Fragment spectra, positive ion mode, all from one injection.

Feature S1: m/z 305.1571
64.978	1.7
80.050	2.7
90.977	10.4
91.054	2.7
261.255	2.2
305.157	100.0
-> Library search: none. No confident formula. By mass alone: 91.054 C7H7+, 80.050 C5H6N+. Possible markers: 91.054 (benzyl or tropylium). RT = 703 s

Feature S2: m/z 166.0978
59.061	1.9
83.061	14.3 (C4H7N2+ (C4H5NO lost))
84.045	5.4 (C4H6NO+ (C4H6N2 lost))
84.946	5.0
102.956	8.1
108.044	3.3
115.964	65.9
116.972	31.4
120.081	11.1
123.092	6.3 (C7H11N2+ (HNCO lost))
124.087	100.0 (C6H10N3+ (C2H2O lost))
125.071	12.7 (C6H9N2O+ (C2H3N lost))
125.082	23.1
125.091	3.8
125.972	6.3
133.975	29.4
148.087	14.0 (C8H10N3+ (H2O lost))
149.072	26.0 (C8H9N2O+ (NH3 lost))
149.082	3.3
149.092	1.6
156.991	1.6
166.098	64.0 (C8H12N3O+ precursor)
-> C8H12N3O+; most likely C8H11N3O as [M+H]+. No structure assigned. This scan alone may not settle the call. RT = 703 s

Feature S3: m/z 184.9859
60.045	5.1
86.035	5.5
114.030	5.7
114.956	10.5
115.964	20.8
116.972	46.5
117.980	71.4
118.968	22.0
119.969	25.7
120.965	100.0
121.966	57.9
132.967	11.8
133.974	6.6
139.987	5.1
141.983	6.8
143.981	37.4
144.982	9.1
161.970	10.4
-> Reads as inorganic or metal-containing ion. RT = 704 s

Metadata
Sample origin: Mus musculus
Instrument: Q Exactive
Extract: methanol-water (1:1)
Method: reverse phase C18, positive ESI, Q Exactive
Study: ABX 3D Mouse Plates 1-16
